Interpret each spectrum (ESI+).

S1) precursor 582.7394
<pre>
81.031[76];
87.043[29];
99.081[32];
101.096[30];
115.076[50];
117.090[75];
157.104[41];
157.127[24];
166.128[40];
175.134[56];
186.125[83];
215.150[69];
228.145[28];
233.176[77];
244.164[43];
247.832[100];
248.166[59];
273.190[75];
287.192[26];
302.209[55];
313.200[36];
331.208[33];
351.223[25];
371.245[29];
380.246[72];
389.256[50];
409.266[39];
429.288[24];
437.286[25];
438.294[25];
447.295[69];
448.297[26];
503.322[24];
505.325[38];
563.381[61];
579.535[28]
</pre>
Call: Fragments with one fitting formula: 115.076 C6H11O2+, 101.096 C6H13O+, 99.081 C6H11O+, 87.043 C4H7O2+. No formula scored well. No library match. Elutes at 9.2 min.

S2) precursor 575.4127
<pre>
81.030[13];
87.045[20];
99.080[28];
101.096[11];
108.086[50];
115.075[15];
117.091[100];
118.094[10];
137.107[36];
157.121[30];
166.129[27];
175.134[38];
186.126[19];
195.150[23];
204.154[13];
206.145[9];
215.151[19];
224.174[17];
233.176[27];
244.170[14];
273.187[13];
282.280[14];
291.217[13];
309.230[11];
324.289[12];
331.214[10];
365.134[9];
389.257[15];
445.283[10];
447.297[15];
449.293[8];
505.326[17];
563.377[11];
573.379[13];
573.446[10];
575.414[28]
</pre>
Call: Fragments with one fitting formula: 137.107 C8H13N2+, 117.091 C6H13O2+. No formula scored well. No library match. Elutes at 9.2 min.

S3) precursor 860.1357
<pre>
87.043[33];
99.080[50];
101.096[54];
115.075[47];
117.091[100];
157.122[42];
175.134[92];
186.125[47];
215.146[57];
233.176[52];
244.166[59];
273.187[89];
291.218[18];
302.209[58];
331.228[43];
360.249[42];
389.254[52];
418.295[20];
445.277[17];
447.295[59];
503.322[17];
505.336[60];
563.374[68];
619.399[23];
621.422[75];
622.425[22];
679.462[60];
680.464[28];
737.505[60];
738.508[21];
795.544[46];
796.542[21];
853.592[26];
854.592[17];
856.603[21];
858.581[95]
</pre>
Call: Fragments with one fitting formula: 157.122 C9H17O2+, 117.091 C6H13O2+, 115.075 C6H11O2+, 87.043 C4H7O2+. No formula scored well. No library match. Elutes at 9.2 min.

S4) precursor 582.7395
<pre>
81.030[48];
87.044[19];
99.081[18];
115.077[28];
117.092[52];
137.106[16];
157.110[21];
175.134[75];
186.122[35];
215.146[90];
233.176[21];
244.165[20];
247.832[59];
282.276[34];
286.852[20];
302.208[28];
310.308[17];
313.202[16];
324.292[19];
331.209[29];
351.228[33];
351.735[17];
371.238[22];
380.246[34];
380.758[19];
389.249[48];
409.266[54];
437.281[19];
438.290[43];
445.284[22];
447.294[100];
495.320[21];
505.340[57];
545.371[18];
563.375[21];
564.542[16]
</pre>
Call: Fragments with one fitting formula: 99.081 C6H11O+, 87.044 C4H7O2+. No formula scored well. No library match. Elutes at 9.2 min.

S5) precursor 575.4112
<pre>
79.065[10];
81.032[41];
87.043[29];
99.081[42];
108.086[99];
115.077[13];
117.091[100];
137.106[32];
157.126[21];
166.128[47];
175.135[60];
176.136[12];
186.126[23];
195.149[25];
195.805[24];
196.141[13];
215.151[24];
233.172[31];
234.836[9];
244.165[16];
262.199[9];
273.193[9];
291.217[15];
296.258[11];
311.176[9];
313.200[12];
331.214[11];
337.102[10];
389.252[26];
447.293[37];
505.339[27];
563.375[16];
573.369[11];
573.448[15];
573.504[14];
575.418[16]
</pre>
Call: Fragments with one fitting formula: 137.106 C8H13N2+, 99.081 C6H11O+. No formula scored well. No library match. Elutes at 9.2 min.

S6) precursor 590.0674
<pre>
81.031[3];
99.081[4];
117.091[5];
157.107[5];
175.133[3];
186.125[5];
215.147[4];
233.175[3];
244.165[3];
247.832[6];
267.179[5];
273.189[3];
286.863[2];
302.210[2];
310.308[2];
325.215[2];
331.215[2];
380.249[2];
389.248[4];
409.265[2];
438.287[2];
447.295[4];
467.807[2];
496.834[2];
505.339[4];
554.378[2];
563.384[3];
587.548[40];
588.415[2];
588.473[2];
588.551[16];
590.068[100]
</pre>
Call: Likely inorganic or metal-containing ion. A better scan would help confirm this. (p = 0.78). Elutes at 9.2 min.

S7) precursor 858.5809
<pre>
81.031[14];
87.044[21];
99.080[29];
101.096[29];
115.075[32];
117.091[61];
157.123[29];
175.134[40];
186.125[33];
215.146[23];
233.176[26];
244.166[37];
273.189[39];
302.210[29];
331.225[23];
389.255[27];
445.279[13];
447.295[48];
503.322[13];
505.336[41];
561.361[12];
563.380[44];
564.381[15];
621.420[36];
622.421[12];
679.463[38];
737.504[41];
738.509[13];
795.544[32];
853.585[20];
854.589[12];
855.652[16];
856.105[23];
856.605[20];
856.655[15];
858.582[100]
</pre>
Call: Fragments with one fitting formula: 157.123 C9H17O2+, 117.091 C6H13O2+, 115.075 C6H11O2+, 87.044 C4H7O2+. No formula scored well. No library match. Elutes at 9.2 min.

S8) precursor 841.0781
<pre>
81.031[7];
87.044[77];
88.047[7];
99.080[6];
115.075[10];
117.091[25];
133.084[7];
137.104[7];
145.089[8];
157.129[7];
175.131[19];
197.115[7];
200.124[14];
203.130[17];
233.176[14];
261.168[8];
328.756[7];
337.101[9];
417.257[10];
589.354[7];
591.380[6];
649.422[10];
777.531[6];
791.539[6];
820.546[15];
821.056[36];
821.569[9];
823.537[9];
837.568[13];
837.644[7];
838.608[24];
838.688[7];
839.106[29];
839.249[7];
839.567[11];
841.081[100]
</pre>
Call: Fragments with one fitting formula: 117.091 C6H13O2+, 87.044 C4H7O2+. No formula scored well. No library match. Elutes at 9.2 min.

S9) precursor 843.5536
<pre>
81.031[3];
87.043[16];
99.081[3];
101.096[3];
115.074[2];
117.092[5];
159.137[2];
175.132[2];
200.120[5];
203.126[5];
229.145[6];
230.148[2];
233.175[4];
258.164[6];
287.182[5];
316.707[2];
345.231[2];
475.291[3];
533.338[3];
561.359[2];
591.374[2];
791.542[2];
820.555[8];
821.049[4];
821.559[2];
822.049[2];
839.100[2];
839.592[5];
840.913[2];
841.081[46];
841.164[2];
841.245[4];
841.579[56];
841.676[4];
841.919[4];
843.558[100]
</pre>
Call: Fragments with one fitting formula: 117.092 C6H13O2+, 99.081 C6H11O+, 87.043 C4H7O2+. No formula scored well. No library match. Elutes at 9.2 min.

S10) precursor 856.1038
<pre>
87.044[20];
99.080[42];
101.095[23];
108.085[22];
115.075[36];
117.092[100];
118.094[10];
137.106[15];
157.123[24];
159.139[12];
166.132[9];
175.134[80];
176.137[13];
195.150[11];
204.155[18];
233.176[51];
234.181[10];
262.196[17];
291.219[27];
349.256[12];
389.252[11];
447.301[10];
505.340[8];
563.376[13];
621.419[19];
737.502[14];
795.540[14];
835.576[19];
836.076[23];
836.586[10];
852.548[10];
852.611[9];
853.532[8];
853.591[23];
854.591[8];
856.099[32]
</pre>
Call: Fragments with one fitting formula: 157.123 C9H17O2+, 137.106 C8H13N2+, 87.044 C4H7O2+. No formula scored well. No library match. Elutes at 9.2 min.

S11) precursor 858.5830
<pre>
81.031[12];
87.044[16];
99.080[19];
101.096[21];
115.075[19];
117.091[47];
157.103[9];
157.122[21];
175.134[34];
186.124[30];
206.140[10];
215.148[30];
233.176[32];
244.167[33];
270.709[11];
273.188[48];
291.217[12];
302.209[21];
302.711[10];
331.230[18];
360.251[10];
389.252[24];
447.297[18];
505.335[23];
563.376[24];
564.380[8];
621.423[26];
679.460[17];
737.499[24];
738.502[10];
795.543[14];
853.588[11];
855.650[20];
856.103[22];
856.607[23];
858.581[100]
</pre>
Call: Fragments with one fitting formula: 157.122 C9H17O2+, 117.091 C6H13O2+, 99.080 C6H11O+, 87.044 C4H7O2+. No formula scored well. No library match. Elutes at 9.2 min.

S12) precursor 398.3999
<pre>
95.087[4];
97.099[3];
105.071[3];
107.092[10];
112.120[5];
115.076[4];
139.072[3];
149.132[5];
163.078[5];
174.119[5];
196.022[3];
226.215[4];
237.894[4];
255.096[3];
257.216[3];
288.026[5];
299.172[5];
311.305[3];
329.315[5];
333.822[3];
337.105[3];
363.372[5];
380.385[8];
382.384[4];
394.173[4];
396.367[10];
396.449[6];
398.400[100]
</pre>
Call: Tentative composition C25H52NO2+. Elutes at 9.2 min.

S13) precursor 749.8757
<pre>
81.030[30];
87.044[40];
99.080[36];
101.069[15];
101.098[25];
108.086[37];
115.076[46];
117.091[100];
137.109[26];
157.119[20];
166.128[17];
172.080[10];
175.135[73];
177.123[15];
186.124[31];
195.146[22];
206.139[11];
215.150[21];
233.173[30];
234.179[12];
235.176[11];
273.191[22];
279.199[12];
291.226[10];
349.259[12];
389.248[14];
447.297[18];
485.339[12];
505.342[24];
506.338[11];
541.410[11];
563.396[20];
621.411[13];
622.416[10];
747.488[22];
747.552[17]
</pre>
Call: Fragments with one fitting formula: 115.076 C6H11O2+, 87.044 C4H7O2+. No formula scored well. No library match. Elutes at 9.2 min.

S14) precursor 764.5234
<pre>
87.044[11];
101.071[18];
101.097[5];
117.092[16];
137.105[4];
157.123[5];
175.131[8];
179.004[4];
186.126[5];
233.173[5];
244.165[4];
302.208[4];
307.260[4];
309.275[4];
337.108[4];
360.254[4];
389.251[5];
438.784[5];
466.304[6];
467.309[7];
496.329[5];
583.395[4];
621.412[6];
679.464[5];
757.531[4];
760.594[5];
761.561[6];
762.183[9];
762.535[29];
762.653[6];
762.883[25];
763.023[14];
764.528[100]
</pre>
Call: Fragments with one fitting formula: 157.123 C9H17O2+, 117.092 C6H13O2+, 101.071 C4H9N2O+, 87.044 C4H7O2+. No formula scored well. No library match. Elutes at 9.2 min.

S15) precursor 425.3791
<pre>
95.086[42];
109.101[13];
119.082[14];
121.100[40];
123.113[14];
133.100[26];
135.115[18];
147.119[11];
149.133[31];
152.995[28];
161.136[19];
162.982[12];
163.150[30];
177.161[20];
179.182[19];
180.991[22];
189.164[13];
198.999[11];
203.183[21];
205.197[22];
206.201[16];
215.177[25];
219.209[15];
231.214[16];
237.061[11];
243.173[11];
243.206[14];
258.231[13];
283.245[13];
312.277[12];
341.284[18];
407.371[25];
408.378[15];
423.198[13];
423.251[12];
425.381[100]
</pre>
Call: Tentative formulas, best first: C30H49O+ 0.57. Assuming C30H49O+: main product ions: 341.284 C24H37O+, 243.173 C17H23O+, 189.164 C14H21+, 149.133 C11H17+, 133.100 C10H13+, 121.100 C9H13+, 109.101 C8H13+, 95.086 C7H11+. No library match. Elutes at 9.3 min.

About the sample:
Source: Homo sapiens
Acquired on: maXis
Material: feces
Dataset: Danone fermentation study
Accession: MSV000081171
